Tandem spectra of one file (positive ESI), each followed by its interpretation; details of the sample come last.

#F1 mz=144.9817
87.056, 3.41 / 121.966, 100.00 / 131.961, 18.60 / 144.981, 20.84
Likely inorganic or metal-containing ion. RT 9.9 min.

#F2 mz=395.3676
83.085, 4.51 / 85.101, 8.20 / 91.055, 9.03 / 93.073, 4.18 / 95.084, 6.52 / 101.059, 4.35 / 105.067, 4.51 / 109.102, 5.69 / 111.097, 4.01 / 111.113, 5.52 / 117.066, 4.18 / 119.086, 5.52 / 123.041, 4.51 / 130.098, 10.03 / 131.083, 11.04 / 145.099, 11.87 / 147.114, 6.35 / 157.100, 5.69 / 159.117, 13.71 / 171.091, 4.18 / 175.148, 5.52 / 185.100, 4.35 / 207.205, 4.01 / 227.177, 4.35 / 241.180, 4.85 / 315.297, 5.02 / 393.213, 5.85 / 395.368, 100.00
Tentative composition C29H47+. RT 9.1 min.

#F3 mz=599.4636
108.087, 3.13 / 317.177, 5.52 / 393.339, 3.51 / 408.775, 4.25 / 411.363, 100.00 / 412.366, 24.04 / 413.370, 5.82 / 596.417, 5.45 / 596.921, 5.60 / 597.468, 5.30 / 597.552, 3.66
Tentative composition C38H63O5+. A better scan would help confirm this. RT 9.0 min.
Annotated peaks: 411.363 C29H47O+

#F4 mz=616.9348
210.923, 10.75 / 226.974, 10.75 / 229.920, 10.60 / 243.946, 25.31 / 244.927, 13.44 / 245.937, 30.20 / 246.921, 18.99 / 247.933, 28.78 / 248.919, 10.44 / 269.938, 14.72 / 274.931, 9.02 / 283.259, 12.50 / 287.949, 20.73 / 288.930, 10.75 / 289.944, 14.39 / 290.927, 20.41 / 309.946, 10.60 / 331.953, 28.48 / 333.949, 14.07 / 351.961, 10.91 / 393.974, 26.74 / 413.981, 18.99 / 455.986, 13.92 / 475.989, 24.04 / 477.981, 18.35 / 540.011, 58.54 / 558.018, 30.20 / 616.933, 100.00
Likely inorganic or metal-containing ion. A better scan would help confirm this. RT 9.6 min.

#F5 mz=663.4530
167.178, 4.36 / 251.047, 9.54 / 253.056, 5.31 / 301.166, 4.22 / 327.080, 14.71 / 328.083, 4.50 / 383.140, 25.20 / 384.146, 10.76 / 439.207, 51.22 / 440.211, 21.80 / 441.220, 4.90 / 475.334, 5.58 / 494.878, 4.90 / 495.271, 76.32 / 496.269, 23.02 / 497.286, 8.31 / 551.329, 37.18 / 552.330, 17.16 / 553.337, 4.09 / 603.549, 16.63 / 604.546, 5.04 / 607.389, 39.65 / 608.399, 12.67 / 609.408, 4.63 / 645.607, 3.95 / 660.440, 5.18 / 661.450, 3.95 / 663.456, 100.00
Likely Tris(2,4-di-tert-butylphenyl)phosphate, CC(C)(C)c1ccc(OP(=O)(Oc2ccc(C(C)(C)C)cc2C(C)(C)C)Oc2ccc(C(C)(C)C)cc2C(C)(C)C)c(C(C)(C)C)c1 (C42H63O4P, [M+H]+). RT 10.0 min.

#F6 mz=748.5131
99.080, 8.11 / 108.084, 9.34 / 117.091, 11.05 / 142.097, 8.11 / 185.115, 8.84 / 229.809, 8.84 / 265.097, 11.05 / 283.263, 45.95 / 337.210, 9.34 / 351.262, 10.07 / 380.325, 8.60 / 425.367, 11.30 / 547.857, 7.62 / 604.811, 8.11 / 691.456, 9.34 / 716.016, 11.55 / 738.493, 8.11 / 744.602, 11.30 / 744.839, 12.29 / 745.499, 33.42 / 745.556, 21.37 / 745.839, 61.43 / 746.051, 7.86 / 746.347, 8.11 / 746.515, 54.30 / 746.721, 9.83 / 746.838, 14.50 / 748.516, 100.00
Fragments with one fitting formula: 142.097 C6H12N3O+, 117.091 C6H13O2+, 99.080 C6H11O+. Formula: undetermined. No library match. RT 9.4 min.

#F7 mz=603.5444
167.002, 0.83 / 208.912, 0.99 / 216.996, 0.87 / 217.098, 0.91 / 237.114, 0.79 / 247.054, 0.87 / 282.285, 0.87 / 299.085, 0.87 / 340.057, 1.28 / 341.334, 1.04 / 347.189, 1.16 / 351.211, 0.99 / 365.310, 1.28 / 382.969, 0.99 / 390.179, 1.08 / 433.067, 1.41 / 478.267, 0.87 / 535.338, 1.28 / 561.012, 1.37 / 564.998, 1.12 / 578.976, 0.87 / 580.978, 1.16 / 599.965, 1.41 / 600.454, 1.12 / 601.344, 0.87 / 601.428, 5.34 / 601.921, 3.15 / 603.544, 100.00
Tentative composition C36H72N2NaO3+. This ion alone may not settle the call. RT 10.0 min.

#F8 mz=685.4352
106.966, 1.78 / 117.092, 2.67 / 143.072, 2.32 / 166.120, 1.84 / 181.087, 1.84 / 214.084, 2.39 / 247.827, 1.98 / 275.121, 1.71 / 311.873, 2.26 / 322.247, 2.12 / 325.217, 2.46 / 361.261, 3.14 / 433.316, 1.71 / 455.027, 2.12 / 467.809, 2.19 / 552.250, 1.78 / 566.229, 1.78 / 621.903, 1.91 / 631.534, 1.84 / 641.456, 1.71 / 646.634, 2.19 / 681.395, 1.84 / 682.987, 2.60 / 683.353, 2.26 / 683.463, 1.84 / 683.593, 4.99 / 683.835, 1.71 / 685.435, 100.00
Composition C42H63NaO4P+; not identified further. This ion alone may not settle the call. RT 10.0 min.
